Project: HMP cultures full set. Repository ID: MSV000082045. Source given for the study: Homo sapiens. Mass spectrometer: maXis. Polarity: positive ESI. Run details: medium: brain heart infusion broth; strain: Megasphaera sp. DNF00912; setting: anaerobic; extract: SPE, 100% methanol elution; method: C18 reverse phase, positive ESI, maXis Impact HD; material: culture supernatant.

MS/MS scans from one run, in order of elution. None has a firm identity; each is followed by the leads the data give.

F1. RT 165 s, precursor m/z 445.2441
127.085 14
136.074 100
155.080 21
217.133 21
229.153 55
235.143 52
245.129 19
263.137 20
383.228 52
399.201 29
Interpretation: Neutral losses: C2H6O to 399.201. No formula scored well. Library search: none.

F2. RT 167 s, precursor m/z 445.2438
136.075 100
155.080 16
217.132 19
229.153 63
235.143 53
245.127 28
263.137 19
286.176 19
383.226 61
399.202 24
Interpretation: Neutral losses: C2H6O to 399.202. Formula candidates: C23H33N4O5+ (88% of fragment height). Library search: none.

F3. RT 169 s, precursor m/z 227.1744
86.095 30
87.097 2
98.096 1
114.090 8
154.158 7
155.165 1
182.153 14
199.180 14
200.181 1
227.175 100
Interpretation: [M+H]+ of C12H22N2O2; a weak lead is Cyclo(L-leucyl-leucyl), CC(C)CC1NC(=O)C(CC(C)C)NC1=O or something close to it.
Chance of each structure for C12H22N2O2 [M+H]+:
Cyclo(L-leucyl-leucyl), CC(C)CC1NC(=O)C(CC(C)C)NC1=O 0.51
Cyclo-(Leu-Ile), CCC(C)C1N=C(O)C(CC(C)C)N=C1O 0.04
none of these 0.45
Fragment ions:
227.175 precursor
199.180 C11H23N2O+ (CO lost)
182.153 C11H20NO+ (CH3NO lost)
154.158 C10H20N+ (C2H3NO2 lost)
114.090 C6H12NO+
98.096 C6H12N+
86.095 C5H12N+

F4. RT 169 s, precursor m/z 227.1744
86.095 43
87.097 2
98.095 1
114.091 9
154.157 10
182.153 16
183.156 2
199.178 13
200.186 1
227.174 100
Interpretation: Likely formula C12H22N2O2 ([M+H]+, ion C12H23N2O2+). Likely class: Carboxylic acids and derivatives. This scan alone may not settle the call.
Chance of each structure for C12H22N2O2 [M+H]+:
Cyclo(L-leucyl-leucyl), CC(C)CC1NC(=O)C(CC(C)C)NC1=O 0.40
Cyclo-(Leu-Ile), CCC(C)C1N=C(O)C(CC(C)C)N=C1O 0.09
cyclo(L-isoleucyl-isoleucyl), CCC(C)C1NC(=O)C(C(C)CC)NC1=O 0.05
none of these 0.46
Fragment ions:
227.174 precursor
182.153 C11H20NO+ (CH3NO lost)
114.091 C6H12NO+
86.095 C5H12N+

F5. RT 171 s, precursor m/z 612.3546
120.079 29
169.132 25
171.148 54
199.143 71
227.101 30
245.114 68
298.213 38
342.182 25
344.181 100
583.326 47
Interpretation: No formula scored well. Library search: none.

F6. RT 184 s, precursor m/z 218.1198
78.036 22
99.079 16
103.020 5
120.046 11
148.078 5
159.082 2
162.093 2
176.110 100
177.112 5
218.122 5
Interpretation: Neutral losses: C2H2O to 176.110. Formula candidates: C10H20NO2S+ (72% of fragment height). The first would be C10H19NO2S as [M+H]+. Assuming C10H20NO2S+: peaks explained: 176.110 C8H18NOS+, 148.078 C6H14NOS+, 103.020 C4H7OS+, 99.079 C6H11O+, 78.036 C2H8NS+. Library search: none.

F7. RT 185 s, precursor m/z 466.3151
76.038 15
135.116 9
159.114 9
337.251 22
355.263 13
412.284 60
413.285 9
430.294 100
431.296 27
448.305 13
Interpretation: [M+H]+ of C26H43NO6; a weak lead is glycohyocholic acid, CC(CCC(=O)NCC(=O)O)C1CCC2C3C(O)C(O)C4CC(O)CCC4(C)C3CCC12C or something close to it.
Fragment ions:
448.305 C26H42NO5+ (H2O lost)
430.294 C26H40NO4+ (2 H2O lost)
412.284 C26H38NO3+ (3 H2O lost)
355.263 C24H35O2+
337.251 C24H33O+
135.116 C10H15+
76.038 C2H6NO2+

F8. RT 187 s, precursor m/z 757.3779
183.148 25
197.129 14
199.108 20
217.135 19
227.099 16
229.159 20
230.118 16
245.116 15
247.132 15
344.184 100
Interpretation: Ion formula probably C37H53N6O11+. This scan alone may not settle the call.
Fragment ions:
247.132 C15H19O3+
230.118 C14H16NO2+
229.159 C16H21O+
199.108 C9H15N2O3+
197.129 C10H17N2O2+
183.148 C10H19N2O+

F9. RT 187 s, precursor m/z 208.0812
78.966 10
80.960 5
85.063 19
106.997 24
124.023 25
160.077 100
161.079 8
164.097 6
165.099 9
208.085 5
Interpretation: Ion formula probably C8H18NOS2+. This spectrum alone may not be enough to confirm it. Much of the strong signal is not assigned to this ion.

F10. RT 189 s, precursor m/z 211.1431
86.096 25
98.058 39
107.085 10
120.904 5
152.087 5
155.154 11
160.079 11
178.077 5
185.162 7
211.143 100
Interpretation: Ion formula probably C11H19N2O2+. May be an in-source fragment.

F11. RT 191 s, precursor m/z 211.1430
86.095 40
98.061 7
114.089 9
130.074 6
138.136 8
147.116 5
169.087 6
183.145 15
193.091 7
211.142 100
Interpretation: Ion formula probably C11H19N2O2+. May be an in-source fragment.

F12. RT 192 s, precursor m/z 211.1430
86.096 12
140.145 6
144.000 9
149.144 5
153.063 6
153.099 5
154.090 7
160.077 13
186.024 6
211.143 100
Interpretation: Composition C11H19N2O2+; not identified further. This scan alone may not settle the call.

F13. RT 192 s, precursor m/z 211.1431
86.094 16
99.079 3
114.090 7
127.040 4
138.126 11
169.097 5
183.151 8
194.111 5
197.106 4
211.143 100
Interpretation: Ion formula probably C11H19N2O2+.

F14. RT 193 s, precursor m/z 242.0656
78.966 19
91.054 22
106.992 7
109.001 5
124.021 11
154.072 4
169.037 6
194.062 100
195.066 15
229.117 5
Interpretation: Neutral losses: CH4S to 194.062. No formula scored well. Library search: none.

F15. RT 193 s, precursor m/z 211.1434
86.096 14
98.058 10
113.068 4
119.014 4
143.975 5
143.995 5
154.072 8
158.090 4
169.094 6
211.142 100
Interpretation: Likely formula C11H18N2O2 ([M+H]+, ion C11H19N2O2+).

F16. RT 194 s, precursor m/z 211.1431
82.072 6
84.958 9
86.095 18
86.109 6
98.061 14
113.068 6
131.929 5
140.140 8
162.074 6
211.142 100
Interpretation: Ion formula probably C11H19N2O2+.

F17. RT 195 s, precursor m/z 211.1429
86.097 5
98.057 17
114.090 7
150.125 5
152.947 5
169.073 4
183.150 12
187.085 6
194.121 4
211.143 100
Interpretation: Composition C11H19N2O2+; not identified further. This scan alone may not settle the call.

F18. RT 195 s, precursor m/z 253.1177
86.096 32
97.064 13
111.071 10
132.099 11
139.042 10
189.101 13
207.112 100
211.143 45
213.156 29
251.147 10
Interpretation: Likely formula C12H16N2O4 ([M+H]+, ion C12H17N2O4+). Likely class: Carboxylic acids and derivatives.
Fragment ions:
207.112 C11H15N2O2+ (CH2O2 lost)
189.101 C11H13N2O+ (CH2O2 + H2O lost)
97.064 C6H9O+
86.096 C5H12N+

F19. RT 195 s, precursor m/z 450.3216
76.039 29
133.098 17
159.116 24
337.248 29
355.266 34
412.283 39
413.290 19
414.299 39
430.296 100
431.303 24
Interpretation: Likely formula C26H43NO5 ([M+H]+, ion C26H44NO5+).

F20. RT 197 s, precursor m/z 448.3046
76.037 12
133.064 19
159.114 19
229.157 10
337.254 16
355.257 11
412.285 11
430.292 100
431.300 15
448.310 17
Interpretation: Likely formula C26H41NO5 ([M+H]+, ion C26H42NO5+). Likely class: Steroids and steroid derivatives.
Chance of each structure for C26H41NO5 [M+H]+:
7-oxo-glycolithocholate, CC(CCC(=O)NCC(=O)O)C1CCC2C3C(=O)CC4CC(O)CCC4(C)C3CCC12C 0.06
CC(CCC(=O)NCC(=O)O)C1CCC2C3CCC4CC(O)CCC4(C)C3CC(=O)C12C (in silico) 0.05
none of these 0.89
Fragment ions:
431.300 C26H41NO4+•
430.292 C26H40NO4+ (H2O lost)
412.285 C26H38NO3+ (2 H2O lost)
337.254 C24H33O+
229.157 C16H21O+
133.064 C9H9O+

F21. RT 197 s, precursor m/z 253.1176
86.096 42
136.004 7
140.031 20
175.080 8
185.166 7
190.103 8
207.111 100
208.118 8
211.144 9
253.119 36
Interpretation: Likely formula C12H16N2O4 ([M+H]+, ion C12H17N2O4+). This scan alone may not settle the call.
Fragment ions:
253.119 precursor
207.111 C11H15N2O2+ (CH2O2 lost)
86.096 C5H12N+

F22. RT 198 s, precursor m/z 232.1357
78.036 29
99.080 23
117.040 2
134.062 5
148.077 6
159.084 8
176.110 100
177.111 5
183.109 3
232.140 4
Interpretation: Formula candidates: C11H22NO2S+ (55% of fragment height). The first would be C11H21NO2S as [M+H]+. Assuming C11H22NO2S+: fragment formulas: 176.110 C8H18NOS+, 159.084 C8H15OS+, 134.062 C5H12NOS+, 99.080 C6H11O+, 78.036 C2H8NS+. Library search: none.

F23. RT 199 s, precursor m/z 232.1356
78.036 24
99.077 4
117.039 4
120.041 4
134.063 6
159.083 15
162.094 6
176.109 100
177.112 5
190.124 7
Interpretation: Formula candidates: C11H22NO2S+ (48% of fragment height). The first would be C11H21NO2S as [M+H]+. Assuming C11H22NO2S+: fragment formulas: 176.109 C8H18NOS+, 162.094 C7H16NOS+, 159.083 C8H15OS+, 134.063 C5H12NOS+, 78.036 C2H8NS+. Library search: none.

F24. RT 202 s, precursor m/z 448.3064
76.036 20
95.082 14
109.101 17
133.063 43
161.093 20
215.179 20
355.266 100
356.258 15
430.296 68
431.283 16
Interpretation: Composition C26H42NO5+; not identified further.

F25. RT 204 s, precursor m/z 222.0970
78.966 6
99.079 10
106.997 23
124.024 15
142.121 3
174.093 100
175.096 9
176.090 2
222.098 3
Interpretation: Likely formula C9H19NOS2 ([M+H]+, ion C9H20NOS2+).
Fragment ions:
222.098 precursor
174.093 C8H16NOS+ (CH4S lost)
124.024 C3H10NS2+ (C6H10O lost)
99.079 C6H11O+
78.966 CH3S2+

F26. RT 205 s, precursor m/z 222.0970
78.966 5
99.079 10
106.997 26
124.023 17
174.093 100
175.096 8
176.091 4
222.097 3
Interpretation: Likely formula C9H19NOS2 ([M+H]+, ion C9H20NOS2+).
Fragment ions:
222.097 precursor
174.093 C8H16NOS+ (CH4S lost)
106.997 C3H7S2+
99.079 C6H11O+
78.966 CH3S2+

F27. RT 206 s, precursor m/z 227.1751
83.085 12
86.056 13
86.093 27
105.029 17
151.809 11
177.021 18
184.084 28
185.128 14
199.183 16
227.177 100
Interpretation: Neutral losses: C3H6 to 185.128. Small ions: 83.085 C6H11+. No formula scored well. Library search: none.

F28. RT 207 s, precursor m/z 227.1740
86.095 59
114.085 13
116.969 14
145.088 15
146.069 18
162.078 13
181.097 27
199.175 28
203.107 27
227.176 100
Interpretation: Ion formula probably C12H23N2O2+. This spectrum alone may not be enough to confirm it.

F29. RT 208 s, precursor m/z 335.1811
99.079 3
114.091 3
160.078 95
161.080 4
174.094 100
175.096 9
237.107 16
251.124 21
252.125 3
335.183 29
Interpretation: Likely formula C15H30N2O2S2 ([M+H]+, ion C15H31N2O2S2+). Likely class: Fatty Acyls.
Chance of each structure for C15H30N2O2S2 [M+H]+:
CCCCCC(=O)NCCSSCCNC(=O)CCCC (in silico) 0.09
CC(C)CCC(=O)NCCSSCCNC(=O)CC(C)C (in silico) 0.03
none of these 0.88
Fragment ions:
335.183 precursor
251.124 C10H23N2OS2+ (C5H8O lost)
237.107 C9H21N2OS2+ (C6H10O lost)
174.094 C8H16NOS+
160.078 C7H14NOS+

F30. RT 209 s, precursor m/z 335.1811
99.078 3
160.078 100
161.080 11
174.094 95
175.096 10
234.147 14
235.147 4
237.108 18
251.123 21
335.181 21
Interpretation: Likely formula C15H30N2O2S2 ([M+H]+, ion C15H31N2O2S2+). Likely class: Fatty Acyls.
Chance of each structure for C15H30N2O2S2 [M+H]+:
CCCCCC(=O)NCCSSCCNC(=O)CCCC (in silico) 0.09
CC(C)CCC(=O)NCCSSCCNC(=O)CC(C)C (in silico) 0.03
none of these 0.88
Fragment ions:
335.181 precursor
251.123 C10H23N2OS2+ (C5H8O lost)
237.108 C9H21N2OS2+ (C6H10O lost)
174.094 C8H16NOS+
160.078 C7H14NOS+

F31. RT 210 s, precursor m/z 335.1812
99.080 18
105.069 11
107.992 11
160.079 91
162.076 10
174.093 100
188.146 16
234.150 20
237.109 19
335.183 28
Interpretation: Likely formula C15H30N2O2S2 ([M+H]+, ion C15H31N2O2S2+).
Chance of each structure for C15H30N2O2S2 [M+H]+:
CCCCCC(=O)NCCSSCCNC(=O)CCCC (in silico) 0.09
CC(C)CCC(=O)NCCSSCCNC(=O)CC(C)C (in silico) 0.03
none of these 0.88
Fragment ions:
335.183 precursor
237.109 C9H21N2OS2+ (C6H10O lost)
234.150 C11H24NO2S+
188.146 C10H22NS+
174.093 C8H16NOS+
160.079 C7H14NOS+
107.992 C2H6NS2+
105.069 C8H9+
99.080 C6H11O+

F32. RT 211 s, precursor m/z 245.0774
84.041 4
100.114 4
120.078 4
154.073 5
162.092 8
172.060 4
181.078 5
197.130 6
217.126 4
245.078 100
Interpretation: Ion formula probably C12H14NaO4+. This scan alone may not settle the call.

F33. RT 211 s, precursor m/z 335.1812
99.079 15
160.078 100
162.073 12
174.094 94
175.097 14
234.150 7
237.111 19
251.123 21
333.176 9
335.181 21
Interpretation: Likely formula C15H30N2O2S2 ([M+H]+, ion C15H31N2O2S2+).
Chance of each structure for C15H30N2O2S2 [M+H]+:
CCCCCC(=O)NCCSSCCNC(=O)CCCC (in silico) 0.09
CC(C)CCC(=O)NCCSSCCNC(=O)CC(C)C (in silico) 0.03
none of these 0.88
Fragment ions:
251.123 C10H23N2OS2+ (C5H8O lost)
234.150 C11H24NO2S+
174.094 C8H16NOS+
160.078 C7H14NOS+
99.079 C6H11O+

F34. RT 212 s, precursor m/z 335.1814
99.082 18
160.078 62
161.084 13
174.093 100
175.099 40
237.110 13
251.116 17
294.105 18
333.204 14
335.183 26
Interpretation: Ion formula probably C15H31N2O2S2+. This scan alone may not settle the call.
